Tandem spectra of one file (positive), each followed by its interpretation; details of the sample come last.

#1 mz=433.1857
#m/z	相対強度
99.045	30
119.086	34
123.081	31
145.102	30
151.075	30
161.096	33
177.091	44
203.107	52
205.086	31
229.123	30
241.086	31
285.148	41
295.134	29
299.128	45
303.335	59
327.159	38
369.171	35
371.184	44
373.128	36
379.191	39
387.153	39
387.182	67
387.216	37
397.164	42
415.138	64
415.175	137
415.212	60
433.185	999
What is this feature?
Precursor loses CH2O2 to 387.182, CH2O2 + H2O to 369.171. By mass alone: 145.102 C11H13+, 123.081 C8H11O+, 119.086 C9H11+, 99.045 C5H7O2+. It comes off at 8.3 min.

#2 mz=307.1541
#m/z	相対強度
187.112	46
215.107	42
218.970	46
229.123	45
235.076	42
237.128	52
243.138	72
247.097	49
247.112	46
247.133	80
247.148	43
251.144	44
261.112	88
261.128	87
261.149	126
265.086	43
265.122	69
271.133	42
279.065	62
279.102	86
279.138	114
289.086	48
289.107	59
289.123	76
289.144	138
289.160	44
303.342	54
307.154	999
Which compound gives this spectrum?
Precursor loses CH2O2 to 261.149, C2H6O to 261.112, C2H4O2 to 247.133, CH2O2 + H2O to 243.138. The ion is C17H23O5+. It comes off at 8.4 min.

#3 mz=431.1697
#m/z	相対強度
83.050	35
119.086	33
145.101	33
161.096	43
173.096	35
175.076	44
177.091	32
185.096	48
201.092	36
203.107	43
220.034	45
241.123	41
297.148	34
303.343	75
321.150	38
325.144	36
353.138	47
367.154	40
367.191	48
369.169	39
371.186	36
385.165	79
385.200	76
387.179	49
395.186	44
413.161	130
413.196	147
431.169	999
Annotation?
Precursor loses H2O to 413.161, CH2O2 to 385.165. By mass alone: 145.101 C11H13+, 119.086 C9H11+, 83.050 C5H7O+. It comes off at 8.3 min.

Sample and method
Acquired on: Orbitrap QExactive HF
Preparation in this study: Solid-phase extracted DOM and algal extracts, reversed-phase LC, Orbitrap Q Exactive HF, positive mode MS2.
Material: Suwannee River NOM reference standard
Run type: standard
Data set: DOM Interlab-LCMS 2021 - lab15
